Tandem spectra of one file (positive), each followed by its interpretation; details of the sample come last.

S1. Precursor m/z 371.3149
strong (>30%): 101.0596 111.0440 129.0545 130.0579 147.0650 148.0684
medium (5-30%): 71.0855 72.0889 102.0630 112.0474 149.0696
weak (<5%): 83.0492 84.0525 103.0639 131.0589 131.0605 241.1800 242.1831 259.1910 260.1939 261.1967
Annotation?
[M+H]+ of C22H42O4; best candidate, uncertain: Di(2-ethylhexyl) adipate, CCCCC(CC)COC(=O)CCCCC(=O)OCC(CC)CCCC. Likely class: Fatty Acyls. Estimated probability 0.69. Retention 1429 s. CE 25.
Annotated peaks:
  147.0650: C6H11O4+
  129.0545: C6H9O3+
  111.0440: C6H7O2+
  101.0596: C5H9O2+
  71.0855: C5H11+
Possible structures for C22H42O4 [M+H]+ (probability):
  Di(2-ethylhexyl) adipate, CCCCC(CC)COC(=O)CCCCC(=O)OCC(CC)CCCC: 0.69
  not listed: 0.31

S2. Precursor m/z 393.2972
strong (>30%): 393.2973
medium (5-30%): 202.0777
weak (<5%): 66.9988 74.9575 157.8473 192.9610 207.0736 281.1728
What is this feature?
Composition C22H42NaO4+; not identified further. A better scan would help confirm this. Retention 1430 s. CE 25.

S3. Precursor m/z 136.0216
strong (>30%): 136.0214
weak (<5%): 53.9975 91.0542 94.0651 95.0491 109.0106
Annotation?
Composition C7H6NS+; not identified further. Retention 1437 s. CE 25.

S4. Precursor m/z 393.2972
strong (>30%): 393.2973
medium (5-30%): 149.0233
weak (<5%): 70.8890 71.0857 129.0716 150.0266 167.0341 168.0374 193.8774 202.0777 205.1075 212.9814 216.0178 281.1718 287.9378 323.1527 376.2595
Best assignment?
Composition C22H42NaO4+; not identified further. Retention 1437 s. CE 25.

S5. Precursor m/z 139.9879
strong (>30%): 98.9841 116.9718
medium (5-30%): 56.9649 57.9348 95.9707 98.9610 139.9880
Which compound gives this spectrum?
Reads as inorganic or metal-containing ion. Estimated probability 0.80. Retention 1438 s. CE 25.

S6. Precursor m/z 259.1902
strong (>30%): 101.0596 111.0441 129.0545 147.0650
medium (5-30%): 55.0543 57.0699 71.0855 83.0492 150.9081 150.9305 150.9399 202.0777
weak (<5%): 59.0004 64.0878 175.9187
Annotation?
Likely Mono(2-ethylhexyl) adipate, CCCCC(CC)COC(=O)CCCCC(=O)O or a close isomer (C14H26O4, [M+H]+). Estimated probability 0.82. Retention 1439 s. CE 25.
Annotated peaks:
  147.0650: C6H11O4+
  129.0545: C6H9O3+
  111.0441: C6H7O2+
  101.0596: C5H9O2+
  83.0492: C5H7O+
  71.0855: C5H11+
  57.0699: C4H9+
  55.0543: C4H7+
Possible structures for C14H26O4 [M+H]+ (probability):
  Mono(2-ethylhexyl) adipate, CCCCC(CC)COC(=O)CCCCC(=O)O: 0.20
  Diisobutyl adipate, CC(C)COC(=O)CCCCC(=O)OCC(C)C: 0.04
  not listed: 0.76

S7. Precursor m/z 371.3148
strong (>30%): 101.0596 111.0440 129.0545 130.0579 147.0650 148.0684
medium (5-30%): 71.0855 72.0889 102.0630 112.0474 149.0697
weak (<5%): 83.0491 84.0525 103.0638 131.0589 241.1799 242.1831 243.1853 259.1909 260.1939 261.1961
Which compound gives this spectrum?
[M+H]+ of C22H42O4; best candidate, uncertain: Di(2-ethylhexyl) adipate, CCCCC(CC)COC(=O)CCCCC(=O)OCC(CC)CCCC. Likely class: Fatty Acyls. Estimated probability 0.69. Retention 1439 s. CE 25.
Annotated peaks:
  147.0650: C6H11O4+
  129.0545: C6H9O3+
  111.0440: C6H7O2+
  101.0596: C5H9O2+
  71.0855: C5H11+
Possible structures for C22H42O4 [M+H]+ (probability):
  Di(2-ethylhexyl) adipate, CCCCC(CC)COC(=O)CCCCC(=O)OCC(CC)CCCC: 0.69
  not listed: 0.31

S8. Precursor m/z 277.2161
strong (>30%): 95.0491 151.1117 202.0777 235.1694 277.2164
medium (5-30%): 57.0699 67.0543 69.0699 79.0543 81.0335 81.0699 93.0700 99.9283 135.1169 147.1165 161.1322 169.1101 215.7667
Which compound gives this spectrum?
A weak lead: FA 18:4, C18H28O2, [M+H]+. Estimated probability 0.62. Retention 1440 s. CE 25.
Annotated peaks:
  277.2164: precursor
  235.1694: C15H23O2+
  161.1322: C12H17+
  151.1117: C10H15O+
  147.1165: C11H15+
  135.1169: C10H15+
  95.0491: C6H7O+
  93.0700: C7H9+
  81.0699: C6H9+
  81.0335: C5H5O+
  79.0543: C6H7+
  69.0699: C5H9+
  67.0543: C5H7+
  57.0699: C4H9+

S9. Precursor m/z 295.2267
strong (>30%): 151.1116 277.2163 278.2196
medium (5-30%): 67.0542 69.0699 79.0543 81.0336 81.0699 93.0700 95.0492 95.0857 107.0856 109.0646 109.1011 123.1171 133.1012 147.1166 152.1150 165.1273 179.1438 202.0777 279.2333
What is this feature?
A weak lead: FA 18:3;O, C18H30O3, [M+H]+. Estimated probability 0.53. Retention 1440 s. CE 25.
Annotated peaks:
  277.2163: C18H29O2+
  179.1438: C12H19O+
  165.1273: C11H17O+
  151.1116: C10H15O+
  147.1166: C11H15+
  133.1012: C10H13+
  123.1171: C9H15+
  109.1011: C8H13+
  109.0646: C7H9O+
  107.0856: C8H11+
  95.0857: C7H11+
  95.0492: C6H7O+
  93.0700: C7H9+
  81.0699: C6H9+
  81.0336: C5H5O+
  79.0543: C6H7+
  69.0699: C5H9+
  67.0542: C5H7+

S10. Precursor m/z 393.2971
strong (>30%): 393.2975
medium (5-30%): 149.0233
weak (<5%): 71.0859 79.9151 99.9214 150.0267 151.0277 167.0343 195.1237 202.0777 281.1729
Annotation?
Composition C22H42NaO4+; not identified further. Retention 1447 s. CE 25.

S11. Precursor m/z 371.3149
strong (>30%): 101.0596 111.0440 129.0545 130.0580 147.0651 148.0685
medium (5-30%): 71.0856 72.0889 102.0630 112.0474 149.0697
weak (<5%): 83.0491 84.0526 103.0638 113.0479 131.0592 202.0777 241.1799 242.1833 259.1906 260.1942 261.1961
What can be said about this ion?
[M+H]+ of C22H42O4; best candidate, uncertain: Di(2-ethylhexyl) adipate, CCCCC(CC)COC(=O)CCCCC(=O)OCC(CC)CCCC. Likely class: Fatty Acyls. Estimated probability 0.69. Retention 1448 s. CE 25.
Annotated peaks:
  147.0651: C6H11O4+
  129.0545: C6H9O3+
  111.0440: C6H7O2+
  101.0596: C5H9O2+
  71.0856: C5H11+
Possible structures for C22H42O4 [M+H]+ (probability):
  Di(2-ethylhexyl) adipate, CCCCC(CC)COC(=O)CCCCC(=O)OCC(CC)CCCC: 0.69
  not listed: 0.31

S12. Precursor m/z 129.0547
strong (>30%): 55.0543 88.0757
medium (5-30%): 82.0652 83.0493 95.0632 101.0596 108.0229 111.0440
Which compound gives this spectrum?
Composition C6H9O3+; not identified further. Possibly formed in the source. Retention 1454 s. CE 25.

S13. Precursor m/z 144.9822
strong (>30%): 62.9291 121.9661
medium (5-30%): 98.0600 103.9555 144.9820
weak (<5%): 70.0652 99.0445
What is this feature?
Reads as inorganic or metal-containing ion. Estimated probability 0.80. Retention 1455 s. CE 25.

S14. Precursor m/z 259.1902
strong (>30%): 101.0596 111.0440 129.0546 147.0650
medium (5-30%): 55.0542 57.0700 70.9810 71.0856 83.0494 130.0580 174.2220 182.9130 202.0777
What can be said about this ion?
Likely Mono(2-ethylhexyl) adipate, CCCCC(CC)COC(=O)CCCCC(=O)O or a close isomer (C14H26O4, [M+H]+). Estimated probability 0.83. Retention 1455 s. CE 25.
Annotated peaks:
  147.0650: C6H11O4+
  129.0546: C6H9O3+
  111.0440: C6H7O2+
  101.0596: C5H9O2+
  83.0494: C5H7O+
  71.0856: C5H11+
  57.0700: C4H9+
  55.0542: C4H7+
Possible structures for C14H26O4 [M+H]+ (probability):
  Mono(2-ethylhexyl) adipate, CCCCC(CC)COC(=O)CCCCC(=O)O: 0.20
  Diisobutyl adipate, CC(C)COC(=O)CCCCC(=O)OCC(C)C: 0.04
  not listed: 0.76

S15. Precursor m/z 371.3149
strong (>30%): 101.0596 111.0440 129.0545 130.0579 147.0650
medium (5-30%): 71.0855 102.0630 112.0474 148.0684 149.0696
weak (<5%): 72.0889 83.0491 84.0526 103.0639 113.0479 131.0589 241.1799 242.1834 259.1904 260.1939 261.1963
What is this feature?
[M+H]+ of C22H42O4; best candidate, uncertain: Di(2-ethylhexyl) adipate, CCCCC(CC)COC(=O)CCCCC(=O)OCC(CC)CCCC. Likely class: Fatty Acyls. Estimated probability 0.69. Retention 1455 s. CE 25.
Annotated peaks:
  147.0650: C6H11O4+
  129.0545: C6H9O3+
  111.0440: C6H7O2+
  101.0596: C5H9O2+
  71.0855: C5H11+
Possible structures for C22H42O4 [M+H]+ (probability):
  Di(2-ethylhexyl) adipate, CCCCC(CC)COC(=O)CCCCC(=O)OCC(CC)CCCC: 0.69
  not listed: 0.31

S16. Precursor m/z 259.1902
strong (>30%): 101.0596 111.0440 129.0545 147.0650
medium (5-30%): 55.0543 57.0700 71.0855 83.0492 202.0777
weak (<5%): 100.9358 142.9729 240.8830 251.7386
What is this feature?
Likely Mono(2-ethylhexyl) adipate, CCCCC(CC)COC(=O)CCCCC(=O)O or a close isomer (C14H26O4, [M+H]+). Likely class: Fatty Acyls. Estimated probability 0.83. Retention 1464 s. CE 25.
Annotated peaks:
  147.0650: C6H11O4+
  129.0545: C6H9O3+
  111.0440: C6H7O2+
  101.0596: C5H9O2+
  83.0492: C5H7O+
  71.0855: C5H11+
  57.0700: C4H9+
  55.0543: C4H7+
Possible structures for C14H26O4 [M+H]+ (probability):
  Mono(2-ethylhexyl) adipate, CCCCC(CC)COC(=O)CCCCC(=O)O: 0.20
  Diisobutyl adipate, CC(C)COC(=O)CCCCC(=O)OCC(C)C: 0.04
  not listed: 0.76

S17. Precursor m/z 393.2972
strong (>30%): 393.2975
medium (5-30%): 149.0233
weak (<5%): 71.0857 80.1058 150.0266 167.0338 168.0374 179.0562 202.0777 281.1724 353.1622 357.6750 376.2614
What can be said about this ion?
Composition C22H42NaO4+; not identified further. A better scan would help confirm this. Retention 1465 s. CE 25.

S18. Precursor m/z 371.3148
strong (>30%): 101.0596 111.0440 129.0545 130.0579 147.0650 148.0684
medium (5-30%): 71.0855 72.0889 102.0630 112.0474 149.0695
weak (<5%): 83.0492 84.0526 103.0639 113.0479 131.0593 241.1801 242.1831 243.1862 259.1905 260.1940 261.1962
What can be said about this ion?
[M+H]+ of C22H42O4; best candidate, uncertain: Di(2-ethylhexyl) adipate, CCCCC(CC)COC(=O)CCCCC(=O)OCC(CC)CCCC. Likely class: Fatty Acyls. Estimated probability 0.69. Retention 1465 s. CE 25.
Annotated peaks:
  147.0650: C6H11O4+
  129.0545: C6H9O3+
  111.0440: C6H7O2+
  101.0596: C5H9O2+
  71.0855: C5H11+
Possible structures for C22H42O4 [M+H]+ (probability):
  Di(2-ethylhexyl) adipate, CCCCC(CC)COC(=O)CCCCC(=O)OCC(CC)CCCC: 0.69
  not listed: 0.31

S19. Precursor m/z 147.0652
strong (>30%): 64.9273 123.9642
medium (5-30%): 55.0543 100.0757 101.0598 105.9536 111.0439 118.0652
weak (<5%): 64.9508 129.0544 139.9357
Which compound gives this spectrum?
Composition C6H11O4+; not identified further. Some main peaks are unassigned, so the spectrum may be mixed. Retention 1466 s. CE 25.

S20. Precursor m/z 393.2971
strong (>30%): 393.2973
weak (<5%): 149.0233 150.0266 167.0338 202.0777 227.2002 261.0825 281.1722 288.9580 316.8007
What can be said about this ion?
Composition C22H42NaO4+; not identified further. Retention 1483 s. CE 25.

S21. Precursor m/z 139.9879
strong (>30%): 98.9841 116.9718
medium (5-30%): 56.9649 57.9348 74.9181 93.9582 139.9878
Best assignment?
Reads as inorganic or metal-containing ion. Estimated probability 0.80. Retention 1483 s. CE 25.

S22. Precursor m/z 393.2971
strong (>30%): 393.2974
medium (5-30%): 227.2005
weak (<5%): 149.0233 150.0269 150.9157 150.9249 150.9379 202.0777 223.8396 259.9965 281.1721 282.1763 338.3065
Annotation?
Ion C22H42NaO4+, likely [M+Na]+ of C22H42O4; structure open. Likely class: Fatty Acyls. A better scan would help confirm this. Estimated probability 0.92. Retention 1485 s. CE 25.
Annotated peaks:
  393.2974: precursor
  281.1721: C14H26NaO4+
  227.2005: C14H27O2+
Possible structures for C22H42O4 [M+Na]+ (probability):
  Di(2-ethylhexyl) adipate, CCCCC(CC)COC(=O)CCCCC(=O)OCC(CC)CCCC: 0.30
  Dioctyl adipate, CCCCCCCCOC(=O)CCCCC(=O)OCCCCCCCC: 0.12
  bis(6-methylheptyl) hexanedioate, CC(C)CCCCCOC(=O)CCCCC(=O)OCCCCCC(C)C: 0.04
  not listed: 0.54

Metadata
Organism: Homo sapiens
MS platform: Thermo Fisher Scientific Orbitrap Fusion
Study design: The study asks whether maternal vitamin D status relates to neuroactive metabolites in breast milk and in the stool of breastfed infants. Three mother-infant dyads with sufficient and three with deficient maternal serum vitamin D were compared by untargeted LC-MS/MS of milk and stool.
Sample: material: breast milk; clinical group: maternal vitamin D deficient (25-D <20 ng/mL); extract: methanol; chromatography: Reversed phase; Phenomenex Luna C18 (100 mm x 1 mm, 3-micron, 100 angstrom Pore); sample source: Maternal Breast Milk MS Ionization
Study: Maternal Vitamin D Status Influences Neuroactive Metabolites in Breast Milk and Shapes the Infant Gut Metabolome
